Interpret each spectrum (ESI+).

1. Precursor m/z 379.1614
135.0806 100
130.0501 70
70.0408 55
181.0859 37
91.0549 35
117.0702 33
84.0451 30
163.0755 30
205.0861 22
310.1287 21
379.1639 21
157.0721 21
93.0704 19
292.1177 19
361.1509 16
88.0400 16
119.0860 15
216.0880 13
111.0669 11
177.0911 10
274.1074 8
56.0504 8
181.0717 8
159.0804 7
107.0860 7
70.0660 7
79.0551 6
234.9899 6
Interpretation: Ion C17H23N4O6+, likely [M+H]+ of C17H22N4O6; structure open. Class: Carboxylic acids and derivatives. (p = 0.79). Energy setting: 27.5.
Candidates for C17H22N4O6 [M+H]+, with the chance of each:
- O=C(O)CC=CCC1C(=O)CCC1CC(=O)NC(Cn1cncn1)C(=O)O (in silico): 0.13
- other: 0.87
Peaks:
- 56.0504: C3H6N+
- 70.0660: C4H8N+
- 79.0551: C6H7+
- 84.0451: C4H6NO+
- 88.0400: C3H6NO2+
- 91.0549: C7H7+
- 93.0704: C7H9+
- 107.0860: C8H11+
- 111.0669: C4H7N4+
- 117.0702: C9H9+
- 119.0860: C9H11+
- 130.0501: C5H8NO3+
- 135.0806: C9H11O+
- 157.0721: C5H9N4O2+
- 159.0804: C11H11O+
- 163.0755: C10H11O2+
- 177.0911: C11H13O2+
- 181.0859: C10H13O3+ (C7H10N4O3 lost)
- 205.0861: C12H13O3+ (C5H10N4O3 lost)
- 216.0880: C9H14NO5+ (C8H9N3O lost)
- 274.1074: C15H16NO4+ (C2H7N3O2 lost)
- 310.1287: C15H20NO6+ (C2H3N3 lost)
- 361.1509: C17H21N4O5+ (H2O lost)
- 379.1639: precursor

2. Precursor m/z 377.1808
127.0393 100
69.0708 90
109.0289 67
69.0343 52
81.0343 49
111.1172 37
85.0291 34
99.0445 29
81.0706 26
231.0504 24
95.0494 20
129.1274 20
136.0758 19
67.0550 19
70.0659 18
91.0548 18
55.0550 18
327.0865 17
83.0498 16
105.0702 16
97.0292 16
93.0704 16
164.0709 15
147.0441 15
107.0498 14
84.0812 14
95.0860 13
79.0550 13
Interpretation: Fragments with one fitting formula: 136.0758 C8H10NO+, 129.1274 C8H17O+, 127.0393 C6H7O3+, 111.1172 C8H15+, 109.0289 C6H5O2+, 107.0498 C7H7O+, 105.0702 C8H9+, 99.0445 C5H7O2+, 95.0860 C7H11+, 95.0494 C6H7O+, 93.0704 C7H9+, 91.0548 C7H7+, 85.0291 C4H5O2+, 84.0812 C5H10N+, 83.0498 C5H7O+, 81.0706 C6H9+. Energy setting: 27.5.

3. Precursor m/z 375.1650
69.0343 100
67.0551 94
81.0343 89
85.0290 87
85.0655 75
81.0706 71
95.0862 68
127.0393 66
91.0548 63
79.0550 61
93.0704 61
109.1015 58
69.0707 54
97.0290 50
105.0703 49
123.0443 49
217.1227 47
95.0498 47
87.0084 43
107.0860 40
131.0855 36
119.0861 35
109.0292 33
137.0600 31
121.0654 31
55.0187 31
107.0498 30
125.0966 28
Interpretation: Fragments with one fitting formula: 137.0600 C8H9O2+, 131.0855 C10H11+, 127.0393 C6H7O3+, 125.0966 C8H13O+, 123.0443 C7H7O2+, 121.0654 C8H9O+, 119.0861 C9H11+, 109.1015 C8H13+, 107.0860 C8H11+, 107.0498 C7H7O+, 105.0703 C8H9+, 97.0290 C5H5O2+, 95.0862 C7H11+, 95.0498 C6H7O+, 93.0704 C7H9+, 91.0548 C7H7+, 87.0084 C3H3O3+, 85.0290 C4H5O2+. Energy setting: 27.5.

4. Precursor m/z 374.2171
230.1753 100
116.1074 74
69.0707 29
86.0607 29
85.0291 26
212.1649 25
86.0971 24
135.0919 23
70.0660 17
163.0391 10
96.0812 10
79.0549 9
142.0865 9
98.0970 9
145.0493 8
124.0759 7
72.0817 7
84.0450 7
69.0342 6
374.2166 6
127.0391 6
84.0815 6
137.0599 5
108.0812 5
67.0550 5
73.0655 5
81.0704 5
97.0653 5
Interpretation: Mass differences fit C6H10O5 to 212.1649. Tentative formulas, best first: C18H32NO7+ (score 0.55, explains 74%). Under C18H32NO7+: peaks explained: 230.1753 C12H24NO3+, 212.1649 C12H22NO2+, 163.0391 C9H7O3+, 145.0493 C6H9O4+, 137.0599 C8H9O2+, 127.0391 C6H7O3+, 97.0653 C6H9O+, 85.0291 C4H5O2+, 81.0704 C6H9+, 79.0549 C6H7+, 73.0655 C4H9O+, 69.0707 C5H9+, 69.0342 C4H5O+, 67.0550 C5H7+. Energy setting: 27.5.

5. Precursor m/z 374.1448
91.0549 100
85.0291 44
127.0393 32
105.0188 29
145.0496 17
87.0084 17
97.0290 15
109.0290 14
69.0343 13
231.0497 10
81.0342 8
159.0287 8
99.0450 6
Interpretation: [M+NH4]+ of C16H20O9; a weak lead is O=C(O)CC(=O)OCC1OC(OCc2ccccc2)C(O)C(O)C1O or something close to it. Class: Organooxygen compounds. (p = 0.56). Energy setting: 27.5.
Candidates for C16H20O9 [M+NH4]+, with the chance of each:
- O=C(O)CC(=O)OCC1OC(OCc2ccccc2)C(O)C(O)C1O: 0.56
- other: 0.44
Peaks:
- 69.0343: C4H5O+
- 81.0342: C5H5O+
- 85.0291: C4H5O2+
- 87.0084: C3H3O3+
- 91.0549: C7H7+
- 97.0290: C5H5O2+
- 99.0450: C5H7O2+
- 105.0188: C3H5O4+
- 109.0290: C6H5O2+
- 127.0393: C6H7O3+
- 145.0496: C6H9O4+
- 159.0287: C6H7O5+
- 231.0497: C9H11O7+ (C7H13NO2 lost)

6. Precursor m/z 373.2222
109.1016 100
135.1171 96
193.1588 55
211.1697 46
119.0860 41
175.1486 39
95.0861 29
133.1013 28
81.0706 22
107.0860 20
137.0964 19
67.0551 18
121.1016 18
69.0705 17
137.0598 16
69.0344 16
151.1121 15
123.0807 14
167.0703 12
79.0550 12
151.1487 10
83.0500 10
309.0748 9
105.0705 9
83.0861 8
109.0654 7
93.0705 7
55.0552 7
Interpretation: Ion C19H33O7+, likely [M+H]+ of C19H32O7; structure open. Class: Fatty Acyls. (p = 0.95). Energy setting: 27.5.
Candidates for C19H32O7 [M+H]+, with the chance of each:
- CC1=CC(=O)CC(C)(C)C1CCC(C)OC1OC(CO)C(O)C(O)C1O: 0.12
- other: 0.88
Peaks:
- 55.0552: C4H7+
- 67.0551: C5H7+
- 69.0344: C4H5O+
- 69.0705: C5H9+
- 79.0550: C6H7+
- 81.0706: C6H9+
- 83.0500: C5H7O+
- 83.0861: C6H11+
- 93.0705: C7H9+
- 95.0861: C7H11+
- 105.0705: C8H9+
- 107.0860: C8H11+
- 109.0654: C7H9O+
- 109.1016: C8H13+
- 119.0860: C9H11+
- 121.1016: C9H13+
- 123.0807: C8H11O+
- 133.1013: C10H13+
- 135.1171: C10H15+
- 137.0598: C8H9O2+
- 137.0964: C9H13O+
- 151.1121: C10H15O+
- 151.1487: C11H19+
- 167.0703: C9H11O3+
- 175.1486: C13H19+ (C6H14O7 lost)
- 193.1588: C13H21O+ (C6H12O6 lost)
- 211.1697: C13H23O2+ (C6H10O5 lost)

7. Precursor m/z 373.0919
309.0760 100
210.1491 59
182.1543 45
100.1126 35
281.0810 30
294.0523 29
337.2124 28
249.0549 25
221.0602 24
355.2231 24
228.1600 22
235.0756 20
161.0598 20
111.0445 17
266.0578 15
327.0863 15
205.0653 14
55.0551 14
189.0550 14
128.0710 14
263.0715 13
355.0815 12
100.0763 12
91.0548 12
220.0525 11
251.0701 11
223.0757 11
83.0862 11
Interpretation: Ion C19H17O8+, likely [M+H]+ of C19H16O8; structure open. (p = 0.85). Energy setting: 27.5.
Peaks:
- 55.0551: C4H7+
- 91.0548: C7H7+
- 111.0445: C6H7O2+
- 161.0598: C10H9O2+
- 189.0550: C11H9O3+ (C8H8O5 lost)
- 205.0653: C15H9O+ (C4H8O7 lost)
- 220.0525: C15H8O2+•
- 221.0602: C15H9O2+ (C4H8O6 lost)
- 223.0757: C15H11O2+ (C4H6O6 lost)
- 235.0756: C16H11O2+ (C3H6O6 lost)
- 249.0549: C16H9O3+ (C3H8O5 lost)
- 251.0701: C16H11O3+ (C3H6O5 lost)
- 263.0715: C17H11O3+ (C2H6O5 lost)
- 266.0578: C16H10O4+•
- 281.0810: C17H13O4+ (C2H4O4 lost)
- 294.0523: C17H10O5+•
- 309.0760: C18H13O5+ (CH2O2 + H2O lost)
- 327.0863: C18H15O6+ (CH2O2 lost)
- 355.0815: C19H15O7+ (H2O lost)

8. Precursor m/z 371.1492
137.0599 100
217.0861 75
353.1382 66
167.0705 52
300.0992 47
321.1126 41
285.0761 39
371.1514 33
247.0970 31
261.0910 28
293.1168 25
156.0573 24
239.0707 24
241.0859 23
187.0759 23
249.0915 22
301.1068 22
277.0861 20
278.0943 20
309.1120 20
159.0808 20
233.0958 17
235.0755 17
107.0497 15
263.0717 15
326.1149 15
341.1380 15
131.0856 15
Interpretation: [M+H-H2O]+ of C21H24O7; best candidate, uncertain: Medioresil, COc1cc(C2OCC3C(c4cc(OC)c(O)c(OC)c4)OCC23)ccc1O. (p = 0.53). Energy setting: 27.5.
Candidates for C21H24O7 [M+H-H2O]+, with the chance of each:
- Medioresil, COc1cc(C2OCC3C(c4cc(OC)c(O)c(OC)c4)OCC23)ccc1O: 0.53
- other: 0.47
Peaks:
- 107.0497: C7H7O+
- 131.0856: C10H11+
- 137.0599: C8H9O2+
- 156.0573: C11H8O+•
- 159.0808: C11H11O+
- 167.0705: C9H11O3+
- 187.0759: C12H11O2+ (C9H12O4 lost)
- 217.0861: C13H13O3+ (C8H10O3 lost)
- 233.0958: C17H13O+ (C4H10O5 lost)
- 235.0755: C16H11O2+ (C5H12O4 lost)
- 239.0707: C15H11O3+ (C6H12O3 lost)
- 241.0859: C15H13O3+ (C6H10O3 lost)
- 247.0970: C14H15O4+ (C7H8O2 lost)
- 249.0915: C17H13O2+ (C4H10O4 lost)
- 261.0910: C18H13O2+ (C3H10O4 lost)
- 277.0861: C18H13O3+ (C3H10O3 lost)
- 278.0943: C18H14O3+•
- 285.0761: C16H13O5+ (C5H10O lost)
- 300.0992: C17H16O5+•
- 309.1120: C19H17O4+ (C2H6O2 lost)
- 321.1126: C20H17O4+ (CH6O2 lost)
- 326.1149: C19H18O5+•
- 353.1382: C21H21O5+ (H2O lost)
- 371.1514: precursor

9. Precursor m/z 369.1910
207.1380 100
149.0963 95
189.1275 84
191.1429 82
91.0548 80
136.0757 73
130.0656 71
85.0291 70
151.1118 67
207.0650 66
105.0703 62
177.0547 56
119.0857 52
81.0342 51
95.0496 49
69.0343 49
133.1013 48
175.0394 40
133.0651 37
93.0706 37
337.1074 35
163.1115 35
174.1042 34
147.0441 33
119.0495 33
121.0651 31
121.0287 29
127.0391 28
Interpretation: Best ion formula, uncertain: C19H29O7+. (p = 0.78). Energy setting: 27.5.
Peaks:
- 69.0343: C4H5O+
- 81.0342: C5H5O+
- 85.0291: C4H5O2+
- 91.0548: C7H7+
- 93.0706: C7H9+
- 95.0496: C6H7O+
- 105.0703: C8H9+
- 119.0495: C8H7O+
- 119.0857: C9H11+
- 121.0287: C7H5O2+
- 121.0651: C8H9O+
- 127.0391: C6H7O3+
- 133.0651: C9H9O+
- 133.1013: C10H13+
- 147.0441: C9H7O2+
- 149.0963: C10H13O+
- 151.1118: C10H15O+
- 163.1115: C11H15O+
- 174.1042: C12H14O+•
- 175.0394: C10H7O3+ (C9H22O4 lost)
- 177.0547: C10H9O3+ (C9H20O4 lost)
- 189.1275: C13H17O+ (C6H12O6 lost)
- 191.1429: C13H19O+ (C6H10O6 lost)
- 207.0650: C11H11O4+ (C8H18O3 lost)
- 207.1380: C13H19O2+ (C6H10O5 lost)

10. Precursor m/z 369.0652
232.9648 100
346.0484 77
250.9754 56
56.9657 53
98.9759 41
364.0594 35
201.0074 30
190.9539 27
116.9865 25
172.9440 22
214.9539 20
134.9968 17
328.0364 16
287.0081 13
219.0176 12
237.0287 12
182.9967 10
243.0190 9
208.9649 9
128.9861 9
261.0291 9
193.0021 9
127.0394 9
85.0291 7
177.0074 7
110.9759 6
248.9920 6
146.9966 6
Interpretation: Fragments with one fitting formula: 127.0394 C6H7O3+, 85.0291 C4H5O2+. Energy setting: 27.5.

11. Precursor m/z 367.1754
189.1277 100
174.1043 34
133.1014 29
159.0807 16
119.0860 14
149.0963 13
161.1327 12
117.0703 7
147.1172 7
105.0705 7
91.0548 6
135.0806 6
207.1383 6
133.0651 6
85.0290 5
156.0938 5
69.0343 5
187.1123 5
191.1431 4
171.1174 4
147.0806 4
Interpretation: Ion C19H27O7+, likely [M+H]+ of C19H26O7; structure open. (p = 0.72). Energy setting: 27.5.
Peaks:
- 69.0343: C4H5O+
- 85.0290: C4H5O2+
- 91.0548: C7H7+
- 105.0705: C8H9+
- 117.0703: C9H9+
- 119.0860: C9H11+
- 133.0651: C9H9O+
- 133.1014: C10H13+
- 135.0806: C9H11O+
- 147.0806: C10H11O+
- 147.1172: C11H15+
- 149.0963: C10H13O+
- 159.0807: C11H11O+
- 161.1327: C12H17+
- 171.1174: C13H15+ (C6H12O7 lost)
- 174.1043: C12H14O+•
- 187.1123: C13H15O+ (C6H12O6 lost)
- 189.1277: C13H17O+ (C6H10O6 lost)
- 191.1431: C13H19O+ (C6H8O6 lost)
- 207.1383: C13H19O2+ (C6H8O5 lost)

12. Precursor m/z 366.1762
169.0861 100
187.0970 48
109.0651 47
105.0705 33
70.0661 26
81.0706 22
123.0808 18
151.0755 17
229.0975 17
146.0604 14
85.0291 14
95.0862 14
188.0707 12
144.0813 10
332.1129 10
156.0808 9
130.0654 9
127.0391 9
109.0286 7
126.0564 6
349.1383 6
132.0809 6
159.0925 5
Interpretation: Best ion formula, uncertain: C15H28NO9+. (p = 0.85). Energy setting: 27.5.
Peaks:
- 81.0706: C6H9+
- 85.0291: C4H5O2+
- 95.0862: C7H11+
- 105.0705: C8H9+
- 109.0286: C6H5O2+
- 109.0651: C7H9O+
- 123.0808: C8H11O+
- 127.0391: C6H7O3+
- 151.0755: C9H11O2+
- 156.0808: C11H10N+
- 169.0861: C9H13O3+ (C6H15NO6 lost)
- 187.0970: C9H15O4+ (C6H13NO5 lost)
- 188.0707: C11H10NO2+ (C4H18O7 lost)

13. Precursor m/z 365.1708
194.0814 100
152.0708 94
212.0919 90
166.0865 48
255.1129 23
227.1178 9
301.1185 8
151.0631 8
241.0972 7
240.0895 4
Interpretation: Tentative formulas, best first: C18H25N2O6+ (score 0.62, explains 81%). Top candidate: [M+H]+ of C18H24N2O6. Under C18H25N2O6+: peaks explained: 301.1185 C16H17N2O4+, 255.1129 C15H15N2O2+, 227.1178 C14H15N2O+, 212.0919 C10H14NO4+, 194.0814 C10H12NO3+, 166.0865 C9H12NO2+, 152.0708 C8H10NO2+. Energy setting: 27.5.

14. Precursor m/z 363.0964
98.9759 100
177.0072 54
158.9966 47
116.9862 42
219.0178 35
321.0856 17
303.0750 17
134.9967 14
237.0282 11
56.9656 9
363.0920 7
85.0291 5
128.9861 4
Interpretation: Probably not a sample metabolite as such: calcium adduct ion, CaC13H23O9+. (p = 0.58). Energy setting: 27.5.

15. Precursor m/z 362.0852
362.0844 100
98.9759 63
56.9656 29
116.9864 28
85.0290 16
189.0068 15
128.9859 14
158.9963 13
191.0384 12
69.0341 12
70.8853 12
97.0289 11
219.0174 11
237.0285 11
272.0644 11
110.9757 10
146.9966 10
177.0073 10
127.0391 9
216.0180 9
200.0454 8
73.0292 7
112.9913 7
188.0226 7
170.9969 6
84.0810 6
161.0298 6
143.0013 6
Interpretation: Fragments with one fitting formula: 127.0391 C6H7O3+, 97.0289 C5H5O2+, 85.0290 C4H5O2+, 84.0810 C5H10N+, 69.0341 C4H5O+. Energy setting: 27.5.

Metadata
Source given for the study: Perilla frutescens
MS platform: Q Exactive
Data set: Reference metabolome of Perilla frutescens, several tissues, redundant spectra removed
